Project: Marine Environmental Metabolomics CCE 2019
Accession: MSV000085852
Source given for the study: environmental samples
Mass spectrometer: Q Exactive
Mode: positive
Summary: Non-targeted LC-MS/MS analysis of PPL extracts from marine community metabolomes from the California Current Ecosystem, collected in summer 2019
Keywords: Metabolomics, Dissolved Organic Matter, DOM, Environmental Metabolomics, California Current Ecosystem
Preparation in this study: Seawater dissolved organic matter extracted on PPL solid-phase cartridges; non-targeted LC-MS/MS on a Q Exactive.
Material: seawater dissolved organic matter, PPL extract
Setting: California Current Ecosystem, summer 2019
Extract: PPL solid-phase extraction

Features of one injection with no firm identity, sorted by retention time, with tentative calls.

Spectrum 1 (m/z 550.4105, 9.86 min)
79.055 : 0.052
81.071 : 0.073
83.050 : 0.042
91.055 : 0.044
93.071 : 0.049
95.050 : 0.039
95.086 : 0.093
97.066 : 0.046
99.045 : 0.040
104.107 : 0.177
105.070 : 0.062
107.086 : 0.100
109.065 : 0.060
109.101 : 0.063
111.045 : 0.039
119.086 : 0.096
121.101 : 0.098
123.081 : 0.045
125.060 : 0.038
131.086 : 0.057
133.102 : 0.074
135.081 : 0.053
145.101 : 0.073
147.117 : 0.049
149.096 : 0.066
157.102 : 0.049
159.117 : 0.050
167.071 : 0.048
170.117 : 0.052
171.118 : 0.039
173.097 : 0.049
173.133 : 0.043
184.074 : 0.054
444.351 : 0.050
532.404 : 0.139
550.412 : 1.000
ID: Fragments with one fitting formula: 173.133 C13H17+, 167.071 C9H11O3+, 159.117 C12H15+, 157.102 C12H13+, 147.117 C11H15+, 135.081 C9H11O+, 131.086 C10H11+, 125.060 C7H9O2+, 123.081 C8H11O+, 121.101 C9H13+, 119.086 C9H11+, 111.045 C6H7O2+, 109.101 C8H13+, 109.065 C7H9O+, 107.086 C8H11+, 105.070 C8H9+, 104.107 C5H14NO+, 99.045 C5H7O2+, 97.066 C6H9O+, 95.086 C7H11+, 95.050 C6H7O+, 93.071 C7H9+, 91.055 C7H7+, 83.050 C5H7O+, 81.071 C6H9+.

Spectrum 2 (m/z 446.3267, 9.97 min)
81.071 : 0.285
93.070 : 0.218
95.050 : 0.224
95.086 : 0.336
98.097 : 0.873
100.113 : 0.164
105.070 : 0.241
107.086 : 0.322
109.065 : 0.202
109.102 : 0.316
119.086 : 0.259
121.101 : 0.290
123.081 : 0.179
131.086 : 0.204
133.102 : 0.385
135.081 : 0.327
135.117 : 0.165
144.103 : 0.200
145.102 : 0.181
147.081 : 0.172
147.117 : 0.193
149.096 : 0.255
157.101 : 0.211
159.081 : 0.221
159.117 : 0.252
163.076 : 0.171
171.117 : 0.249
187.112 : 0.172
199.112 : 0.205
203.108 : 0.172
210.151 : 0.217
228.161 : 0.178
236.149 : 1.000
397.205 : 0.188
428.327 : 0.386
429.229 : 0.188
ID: Composition C27H44NO4+; not identified further. Estimated probability 0.97.
Peak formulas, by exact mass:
  m/z 81.071 C6H9+
  m/z 93.070 C7H9+
  m/z 95.050 C6H7O+
  m/z 95.086 C7H11+
  m/z 98.097 C6H12N+
  m/z 100.113 C6H14N+
  m/z 105.070 C8H9+
  m/z 107.086 C8H11+
  m/z 109.065 C7H9O+
  m/z 109.102 C8H13+
  m/z 119.086 C9H11+
  m/z 121.101 C9H13+
  m/z 123.081 C8H11O+
  m/z 131.086 C10H11+
  m/z 135.081 C9H11O+
  m/z 135.117 C10H15+
  m/z 144.103 C7H14NO2+
  m/z 147.081 C10H11O+
  m/z 147.117 C11H15+
  m/z 149.096 C10H13O+
  m/z 157.101 C12H13+
  m/z 159.081 C11H11O+
  m/z 159.117 C12H15+
  m/z 163.076 C10H11O2+
  m/z 171.117 C13H15+
  m/z 187.112 C13H15O+
  m/z 199.112 C14H15O+
  m/z 203.108 C13H15O2+
  m/z 228.161 C12H22NO3+

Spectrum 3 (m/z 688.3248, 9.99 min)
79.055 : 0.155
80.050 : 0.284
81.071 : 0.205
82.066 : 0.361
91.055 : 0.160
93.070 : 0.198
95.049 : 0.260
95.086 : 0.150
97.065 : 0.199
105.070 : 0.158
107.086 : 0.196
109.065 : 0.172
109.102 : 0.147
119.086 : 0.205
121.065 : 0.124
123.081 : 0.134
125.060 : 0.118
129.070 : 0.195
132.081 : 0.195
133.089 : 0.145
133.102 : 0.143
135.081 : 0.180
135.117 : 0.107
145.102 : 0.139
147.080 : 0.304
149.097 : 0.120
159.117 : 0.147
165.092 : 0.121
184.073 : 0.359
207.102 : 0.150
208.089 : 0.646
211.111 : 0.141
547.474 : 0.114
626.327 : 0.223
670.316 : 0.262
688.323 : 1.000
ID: Neutral losses: H2O to 670.316. Fragments with one fitting formula: 165.092 C10H13O2+, 159.117 C12H15+, 149.097 C10H13O+, 135.117 C10H15+, 135.081 C9H11O+, 132.081 C9H10N+, 129.070 C10H9+, 125.060 C7H9O2+, 123.081 C8H11O+, 121.065 C8H9O+, 119.086 C9H11+, 109.102 C8H13+, 109.065 C7H9O+, 107.086 C8H11+, 105.070 C8H9+, 97.065 C6H9O+, 95.086 C7H11+, 95.049 C6H7O+, 93.070 C7H9+, 91.055 C7H7+, 81.071 C6H9+, 80.050 C5H6N+, 79.055 C6H7+.

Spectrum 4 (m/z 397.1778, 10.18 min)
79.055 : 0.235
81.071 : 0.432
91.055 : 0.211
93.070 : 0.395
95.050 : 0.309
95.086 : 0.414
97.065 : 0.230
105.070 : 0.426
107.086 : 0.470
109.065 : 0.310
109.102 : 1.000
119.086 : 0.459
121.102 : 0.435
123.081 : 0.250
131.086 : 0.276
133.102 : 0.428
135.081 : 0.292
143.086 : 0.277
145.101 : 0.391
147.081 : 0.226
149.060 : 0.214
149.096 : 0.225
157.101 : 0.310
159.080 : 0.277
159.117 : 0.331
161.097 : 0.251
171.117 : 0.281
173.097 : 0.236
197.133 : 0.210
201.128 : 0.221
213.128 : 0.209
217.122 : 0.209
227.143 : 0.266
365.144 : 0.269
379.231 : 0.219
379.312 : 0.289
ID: Best ion formula, uncertain: C22H30KO4+. Estimated probability 0.55.
Peak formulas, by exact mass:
  m/z 79.055 C6H7+
  m/z 81.071 C6H9+
  m/z 91.055 C7H7+
  m/z 93.070 C7H9+
  m/z 95.050 C6H7O+
  m/z 95.086 C7H11+
  m/z 97.065 C6H9O+
  m/z 105.070 C8H9+
  m/z 107.086 C8H11+
  m/z 109.065 C7H9O+
  m/z 109.102 C8H13+
  m/z 119.086 C9H11+
  m/z 121.102 C9H13+
  m/z 123.081 C8H11O+
  m/z 131.086 C10H11+
  m/z 135.081 C9H11O+
  m/z 143.086 C11H11+
  m/z 147.081 C10H11O+
  m/z 149.060 C9H9O2+
  m/z 149.096 C10H13O+
  m/z 157.101 C12H13+
  m/z 159.080 C11H11O+
  m/z 159.117 C12H15+
  m/z 161.097 C11H13O+
  m/z 171.117 C13H15+
  m/z 173.097 C12H13O+
  m/z 197.133 C15H17+
  m/z 201.128 C14H17O+
  m/z 213.128 C15H17O+
  m/z 217.122 C14H17O2+
  m/z 227.143 C16H19O+

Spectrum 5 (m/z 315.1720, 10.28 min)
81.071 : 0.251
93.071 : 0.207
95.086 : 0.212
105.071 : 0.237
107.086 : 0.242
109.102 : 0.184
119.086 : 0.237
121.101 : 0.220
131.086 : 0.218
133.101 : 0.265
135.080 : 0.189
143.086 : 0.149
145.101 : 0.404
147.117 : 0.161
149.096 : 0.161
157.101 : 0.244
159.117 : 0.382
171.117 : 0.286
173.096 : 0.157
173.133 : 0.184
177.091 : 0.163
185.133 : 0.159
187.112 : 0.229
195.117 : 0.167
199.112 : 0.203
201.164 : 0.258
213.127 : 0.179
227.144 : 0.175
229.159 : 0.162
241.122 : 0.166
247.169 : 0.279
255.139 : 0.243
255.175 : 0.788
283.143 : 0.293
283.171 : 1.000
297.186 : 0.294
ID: Fragments with one fitting formula: 173.133 C13H17+, 173.096 C12H13O+, 159.117 C12H15+, 157.101 C12H13+, 149.096 C10H13O+, 147.117 C11H15+, 143.086 C11H11+, 131.086 C10H11+, 121.101 C9H13+, 119.086 C9H11+, 109.102 C8H13+, 107.086 C8H11+, 105.071 C8H9+, 95.086 C7H11+, 93.071 C7H9+, 81.071 C6H9+.

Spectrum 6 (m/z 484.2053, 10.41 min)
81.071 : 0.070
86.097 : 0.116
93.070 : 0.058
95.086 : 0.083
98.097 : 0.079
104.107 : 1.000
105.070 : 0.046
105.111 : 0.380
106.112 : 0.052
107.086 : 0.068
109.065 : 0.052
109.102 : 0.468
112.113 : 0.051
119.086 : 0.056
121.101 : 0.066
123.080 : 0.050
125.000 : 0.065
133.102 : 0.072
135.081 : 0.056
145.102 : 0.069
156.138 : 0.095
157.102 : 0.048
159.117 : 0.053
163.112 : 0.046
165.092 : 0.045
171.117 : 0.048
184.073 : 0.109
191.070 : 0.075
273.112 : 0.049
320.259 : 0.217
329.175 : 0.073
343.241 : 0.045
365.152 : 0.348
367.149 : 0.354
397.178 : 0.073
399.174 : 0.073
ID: Fragments with one fitting formula: 159.117 C12H15+, 135.081 C9H11O+, 121.101 C9H13+, 119.086 C9H11+, 112.113 C7H14N+, 109.102 C8H13+, 109.065 C7H9O+, 107.086 C8H11+, 104.107 C5H14NO+, 98.097 C6H12N+, 95.086 C7H11+, 93.070 C7H9+, 86.097 C5H12N+, 81.071 C6H9+.

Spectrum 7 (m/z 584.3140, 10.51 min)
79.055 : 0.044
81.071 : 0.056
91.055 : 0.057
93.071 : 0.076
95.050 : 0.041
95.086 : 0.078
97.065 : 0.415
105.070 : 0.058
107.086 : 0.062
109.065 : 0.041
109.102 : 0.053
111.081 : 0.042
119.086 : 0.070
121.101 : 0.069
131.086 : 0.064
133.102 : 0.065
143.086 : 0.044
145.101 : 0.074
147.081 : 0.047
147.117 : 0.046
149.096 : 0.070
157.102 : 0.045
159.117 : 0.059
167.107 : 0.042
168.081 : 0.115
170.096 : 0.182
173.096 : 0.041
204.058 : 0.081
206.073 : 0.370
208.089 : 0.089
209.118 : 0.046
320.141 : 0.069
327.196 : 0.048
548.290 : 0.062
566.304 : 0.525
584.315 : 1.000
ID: Neutral losses: H2O to 566.304. Fragments with one fitting formula: 173.096 C12H13O+, 157.102 C12H13+, 147.117 C11H15+, 143.086 C11H11+, 131.086 C10H11+, 121.101 C9H13+, 119.086 C9H11+, 111.081 C7H11O+, 109.102 C8H13+, 109.065 C7H9O+, 107.086 C8H11+, 105.070 C8H9+, 97.065 C6H9O+, 95.086 C7H11+, 95.050 C6H7O+, 93.071 C7H9+, 91.055 C7H7+, 81.071 C6H9+.

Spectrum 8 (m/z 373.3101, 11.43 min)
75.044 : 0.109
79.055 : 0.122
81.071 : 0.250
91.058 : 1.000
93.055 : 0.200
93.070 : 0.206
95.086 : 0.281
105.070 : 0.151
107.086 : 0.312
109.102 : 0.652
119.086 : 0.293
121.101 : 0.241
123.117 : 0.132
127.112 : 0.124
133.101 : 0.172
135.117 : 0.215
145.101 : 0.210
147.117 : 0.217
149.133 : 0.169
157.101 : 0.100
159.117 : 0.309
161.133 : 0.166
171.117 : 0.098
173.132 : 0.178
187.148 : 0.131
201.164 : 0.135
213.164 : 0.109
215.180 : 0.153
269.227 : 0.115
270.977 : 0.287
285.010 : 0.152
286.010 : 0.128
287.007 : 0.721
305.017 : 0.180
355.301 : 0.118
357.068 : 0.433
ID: Ion C25H41O2+, likely [M+H]+ of C25H40O2; structure open. Estimated probability 0.86.
Peak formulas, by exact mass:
  m/z 75.044 C3H7O2+
  m/z 79.055 C6H7+
  m/z 81.071 C6H9+
  m/z 93.070 C7H9+
  m/z 95.086 C7H11+
  m/z 105.070 C8H9+
  m/z 107.086 C8H11+
  m/z 109.102 C8H13+
  m/z 119.086 C9H11+
  m/z 121.101 C9H13+
  m/z 123.117 C9H15+
  m/z 127.112 C8H15O+
  m/z 135.117 C10H15+
  m/z 147.117 C11H15+
  m/z 149.133 C11H17+
  m/z 157.101 C12H13+
  m/z 159.117 C12H15+
  m/z 161.133 C12H17+
  m/z 171.117 C13H15+
  m/z 187.148 C14H19+
  m/z 201.164 C15H21+
  m/z 213.164 C16H21+
  m/z 215.180 C16H23+
  m/z 269.227 C20H29+
  m/z 355.301 C25H39O+

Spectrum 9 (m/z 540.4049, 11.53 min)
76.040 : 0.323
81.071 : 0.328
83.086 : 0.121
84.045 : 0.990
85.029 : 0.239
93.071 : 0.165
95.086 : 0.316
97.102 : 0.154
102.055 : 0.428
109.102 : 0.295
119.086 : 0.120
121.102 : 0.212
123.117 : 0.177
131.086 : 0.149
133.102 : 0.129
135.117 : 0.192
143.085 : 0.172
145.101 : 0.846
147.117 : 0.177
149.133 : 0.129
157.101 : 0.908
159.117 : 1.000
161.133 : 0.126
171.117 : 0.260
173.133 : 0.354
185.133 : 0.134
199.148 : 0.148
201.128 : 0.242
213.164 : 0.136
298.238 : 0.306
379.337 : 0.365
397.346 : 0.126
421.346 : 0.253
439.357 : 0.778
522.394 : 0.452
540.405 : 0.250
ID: Best ion formula, uncertain: C34H54NO4+. Estimated probability 0.85.
Peak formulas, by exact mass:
  m/z 76.040 C2H6NO2+
  m/z 81.071 C6H9+
  m/z 83.086 C6H11+
  m/z 84.045 C4H6NO+
  m/z 85.029 C4H5O2+
  m/z 93.071 C7H9+
  m/z 95.086 C7H11+
  m/z 97.102 C7H13+
  m/z 102.055 C4H8NO2+
  m/z 109.102 C8H13+
  m/z 119.086 C9H11+
  m/z 121.102 C9H13+
  m/z 123.117 C9H15+
  m/z 131.086 C10H11+
  m/z 135.117 C10H15+
  m/z 143.085 C11H11+
  m/z 147.117 C11H15+
  m/z 149.133 C11H17+
  m/z 157.101 C12H13+
  m/z 159.117 C12H15+
  m/z 161.133 C12H17+
  m/z 171.117 C13H15+
  m/z 173.133 C13H17+
  m/z 185.133 C14H17+
  m/z 199.148 C15H19+
  m/z 201.128 C14H17O+
  m/z 213.164 C16H21+
  m/z 379.337 C28H43+
  m/z 540.405 C34H54NO4+ precursor
